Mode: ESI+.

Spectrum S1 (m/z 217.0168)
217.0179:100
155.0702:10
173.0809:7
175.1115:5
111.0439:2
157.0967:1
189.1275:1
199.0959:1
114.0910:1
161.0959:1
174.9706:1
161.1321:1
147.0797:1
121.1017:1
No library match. No formula scored well. Fragments with one fitting formula: 111.0439 C6H7O2+. Elutes at 26.2 min.

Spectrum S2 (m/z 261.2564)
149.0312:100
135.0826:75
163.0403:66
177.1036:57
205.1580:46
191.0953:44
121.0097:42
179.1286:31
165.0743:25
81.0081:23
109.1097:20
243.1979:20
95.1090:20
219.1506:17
Composition C19H33+; not identified further. This scan alone may not settle the call. Some main peaks are unassigned, so the spectrum may be mixed. Elutes at 27.4 min.

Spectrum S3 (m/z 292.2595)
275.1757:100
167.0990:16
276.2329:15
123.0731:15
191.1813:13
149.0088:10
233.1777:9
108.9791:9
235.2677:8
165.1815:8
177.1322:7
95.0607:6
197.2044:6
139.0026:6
Best ion formula, uncertain: C17H35NNaO+. This ion alone may not settle the call. Some main peaks are unassigned, so the spectrum may be mixed. Elutes at 26.6 min.

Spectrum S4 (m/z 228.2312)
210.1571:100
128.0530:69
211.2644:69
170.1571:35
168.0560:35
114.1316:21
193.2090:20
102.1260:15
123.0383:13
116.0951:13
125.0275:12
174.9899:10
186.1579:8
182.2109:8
Best ion formula, uncertain: C14H30NO+. Some main peaks are unassigned, so the spectrum may be mixed. Elutes at 27.2 min.

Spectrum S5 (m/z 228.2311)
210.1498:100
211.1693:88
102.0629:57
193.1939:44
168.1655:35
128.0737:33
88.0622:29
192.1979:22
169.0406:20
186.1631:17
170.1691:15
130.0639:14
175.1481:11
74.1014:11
Best ion formula, uncertain: C14H30NO+. Some main peaks are unassigned, so the spectrum may be mixed. Elutes at 26.1 min.

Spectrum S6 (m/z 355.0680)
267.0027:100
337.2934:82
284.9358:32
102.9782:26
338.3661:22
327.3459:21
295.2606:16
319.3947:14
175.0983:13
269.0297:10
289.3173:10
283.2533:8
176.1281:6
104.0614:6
Likely siloxane background ion. This scan alone may not settle the call. (p = 0.93). Elutes at 26.1 min.

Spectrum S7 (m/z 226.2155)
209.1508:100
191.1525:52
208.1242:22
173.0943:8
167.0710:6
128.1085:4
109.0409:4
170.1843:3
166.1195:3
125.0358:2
Composition C14H28NO+; not identified further. This scan alone may not settle the call. Some main peaks are unassigned, so the spectrum may be mixed. Elutes at 26.6 min.

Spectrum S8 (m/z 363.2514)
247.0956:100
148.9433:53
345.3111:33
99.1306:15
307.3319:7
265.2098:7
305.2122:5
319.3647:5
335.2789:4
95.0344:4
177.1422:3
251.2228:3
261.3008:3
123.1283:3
Best ion formula, uncertain: C22H35O4+. Some main peaks are unassigned, so the spectrum may be mixed. Elutes at 27.5 min.

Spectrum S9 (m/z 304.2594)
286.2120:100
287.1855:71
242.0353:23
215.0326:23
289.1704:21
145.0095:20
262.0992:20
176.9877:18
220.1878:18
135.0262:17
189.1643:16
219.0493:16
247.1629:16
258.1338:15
Composition C18H35NNaO+; not identified further. This ion alone may not settle the call. Elutes at 26.2 min.

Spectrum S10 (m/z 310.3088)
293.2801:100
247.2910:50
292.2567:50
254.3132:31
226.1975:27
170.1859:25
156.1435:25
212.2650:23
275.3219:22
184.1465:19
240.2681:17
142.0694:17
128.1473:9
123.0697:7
Best ion formula, uncertain: C20H40NO+. Some main peaks are unassigned, so the spectrum may be mixed. Elutes at 27.5 min.

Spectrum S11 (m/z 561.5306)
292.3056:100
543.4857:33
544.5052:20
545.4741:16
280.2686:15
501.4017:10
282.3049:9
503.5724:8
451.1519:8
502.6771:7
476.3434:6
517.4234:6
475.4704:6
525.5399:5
Best ion formula, uncertain: C34H70N2NaO2+. This ion alone may not settle the call. Some main peaks are unassigned, so the spectrum may be mixed. Elutes at 26.5 min.

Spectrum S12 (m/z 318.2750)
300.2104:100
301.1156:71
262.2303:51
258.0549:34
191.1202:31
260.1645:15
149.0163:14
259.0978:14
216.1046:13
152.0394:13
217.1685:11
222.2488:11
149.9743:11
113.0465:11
Composition C19H37NNaO+; not identified further. This ion alone may not settle the call. Some main peaks are unassigned, so the spectrum may be mixed. Elutes at 26.7 min.

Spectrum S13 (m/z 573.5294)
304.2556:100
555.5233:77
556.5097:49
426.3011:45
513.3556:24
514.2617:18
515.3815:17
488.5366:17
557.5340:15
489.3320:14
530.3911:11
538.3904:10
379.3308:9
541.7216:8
Best ion formula, uncertain: C35H70N2NaO2+. This ion alone may not settle the call. Elutes at 26.4 min.

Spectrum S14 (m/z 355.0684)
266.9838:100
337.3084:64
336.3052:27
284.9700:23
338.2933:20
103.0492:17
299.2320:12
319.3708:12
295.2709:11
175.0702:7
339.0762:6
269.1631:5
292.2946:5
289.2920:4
Likely siloxane background ion. This scan alone may not settle the call. (p = 0.93). Elutes at 27.4 min.

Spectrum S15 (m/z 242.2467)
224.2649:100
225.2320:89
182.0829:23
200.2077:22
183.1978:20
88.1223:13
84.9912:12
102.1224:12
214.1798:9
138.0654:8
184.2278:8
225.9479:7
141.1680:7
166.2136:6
Best ion formula, uncertain: C15H32NO+. Some main peaks are unassigned, so the spectrum may be mixed. Elutes at 27.6 min.

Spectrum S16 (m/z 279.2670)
279.2675:100 precursor
261.2572:19 C19H33+
97.1008:10 C7H13+
95.0851:10 C7H11+
109.1009:8 C8H13+
135.1166:8 C10H15+
111.1165:7 C8H15+
149.1324:6 C11H17+
123.1166:5 C9H15+
121.1010:5 C9H13+
163.1480:3 C12H19+
111.0802:3 C7H11O+
137.1322:3 C10H17+
177.1636:3 C13H21+
Tentatively the lipid FA 19:1 (C19H36O2, [M+H-H2O]+). (p = 0.52). Elutes at 27.2 min.

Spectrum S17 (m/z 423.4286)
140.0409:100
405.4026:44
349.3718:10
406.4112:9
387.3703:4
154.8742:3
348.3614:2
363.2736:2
Best ion formula, uncertain: C27H55N2O+. This scan alone may not settle the call. Some main peaks are unassigned, so the spectrum may be mixed. Elutes at 26.5 min.

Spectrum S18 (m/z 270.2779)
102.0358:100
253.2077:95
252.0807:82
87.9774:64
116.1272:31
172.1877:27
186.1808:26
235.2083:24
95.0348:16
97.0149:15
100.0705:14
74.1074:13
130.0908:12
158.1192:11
Best ion formula, uncertain: C17H36NO+. Some main peaks are unassigned, so the spectrum may be mixed. Elutes at 26.1 min.

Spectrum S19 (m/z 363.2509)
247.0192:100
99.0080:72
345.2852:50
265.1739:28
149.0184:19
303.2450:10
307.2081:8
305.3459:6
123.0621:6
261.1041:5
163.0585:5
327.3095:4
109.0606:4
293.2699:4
Likely formula C22H34O4 ([M+H]+, ion C22H35O4+). Some main peaks are unassigned, so the spectrum may be mixed. Elutes at 26.3 min.

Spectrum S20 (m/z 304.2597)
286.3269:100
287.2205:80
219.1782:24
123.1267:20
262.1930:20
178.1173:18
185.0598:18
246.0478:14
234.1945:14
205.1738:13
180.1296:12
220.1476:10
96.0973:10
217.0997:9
Composition C18H35NNaO+; not identified further. This ion alone may not settle the call. Some main peaks are unassigned, so the spectrum may be mixed. Elutes at 27.3 min.

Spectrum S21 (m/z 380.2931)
268.1823:100 C19H24O+•
324.2726:73
362.3648:18
212.0907:5
363.3069:4
345.3666:2
320.2967:2
269.0417:2
352.4337:2
Composition C26H38NO+; not identified further. This scan alone may not settle the call. (p = 0.98). Elutes at 27.2 min.

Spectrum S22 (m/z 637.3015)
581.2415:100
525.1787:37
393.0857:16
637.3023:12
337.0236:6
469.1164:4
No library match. Ranked ion formulas (unconfirmed): C27H50NaO15+ (100% of fragment height); C29H49O15+ (96% of fragment height). If right, neutral C27H50O15, [M+Na]+. Assuming C27H50NaO15+: peaks explained: 581.2415 C23H42NaO15+, 525.1787 C19H34NaO15+, 469.1164 C15H26NaO15+, 393.0857 C11H21O15+, 337.0236 C7H13O15+. Mass differences fit C4H8 to 581.2415. Elutes at 26.5 min.

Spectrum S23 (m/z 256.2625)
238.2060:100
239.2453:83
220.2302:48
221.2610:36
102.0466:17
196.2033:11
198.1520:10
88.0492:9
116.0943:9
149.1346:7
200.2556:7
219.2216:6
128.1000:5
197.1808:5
Best ion formula, uncertain: C16H34NO+. This scan alone may not settle the call. Some main peaks are unassigned, so the spectrum may be mixed. Elutes at 26.8 min.

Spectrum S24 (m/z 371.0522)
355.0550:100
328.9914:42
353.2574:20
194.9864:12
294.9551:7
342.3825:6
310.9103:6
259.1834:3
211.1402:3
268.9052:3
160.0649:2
Likely metal adduct ion. This scan alone may not settle the call. (p = 0.76). Elutes at 26.4 min.

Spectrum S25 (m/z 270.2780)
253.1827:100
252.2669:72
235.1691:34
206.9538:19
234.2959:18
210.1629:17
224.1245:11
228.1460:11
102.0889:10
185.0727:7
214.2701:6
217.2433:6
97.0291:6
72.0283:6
Best ion formula, uncertain: C17H36NO+. Some main peaks are unassigned, so the spectrum may be mixed. Elutes at 27.2 min.

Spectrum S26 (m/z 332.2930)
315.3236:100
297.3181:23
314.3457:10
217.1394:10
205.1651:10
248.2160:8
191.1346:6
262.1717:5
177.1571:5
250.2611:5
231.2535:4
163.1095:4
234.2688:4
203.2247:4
Composition C22H38NO+; not identified further. This scan alone may not settle the call. Some main peaks are unassigned, so the spectrum may be mixed. Elutes at 26.0 min.

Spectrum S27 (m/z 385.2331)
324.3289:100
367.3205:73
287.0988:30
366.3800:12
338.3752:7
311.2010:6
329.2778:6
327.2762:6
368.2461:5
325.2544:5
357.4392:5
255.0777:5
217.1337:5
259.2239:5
Composition C22H34NaO4+; not identified further. This scan alone may not settle the call. Some main peaks are unassigned, so the spectrum may be mixed. Elutes at 26.5 min.

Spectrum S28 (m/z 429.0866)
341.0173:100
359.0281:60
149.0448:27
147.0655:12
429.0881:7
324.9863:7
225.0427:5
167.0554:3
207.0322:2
Likely siloxane background ion. (p = 0.95). Elutes at 26.9 min.

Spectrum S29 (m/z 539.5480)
270.2787:100 C17H36NO+
184.0729:16
128.9532:13
234.9180:11
104.1067:8 C5H14NO+
256.2344:5
451.3749:4
199.0316:3
393.3279:3
517.5637:2
231.2058:2
291.2336:2
284.0472:2
428.5117:2
Best ion formula, uncertain: C34H71N2O2+. (p = 0.73). Elutes at 26.3 min.

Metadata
Species: Homo sapiens
Instrument: LTQ Orbitrap Velos
Run details: material: Calu-3 2B4 cells; method: lipidomics, positive mode; time: 18 hours; treatment: mock infection
Title: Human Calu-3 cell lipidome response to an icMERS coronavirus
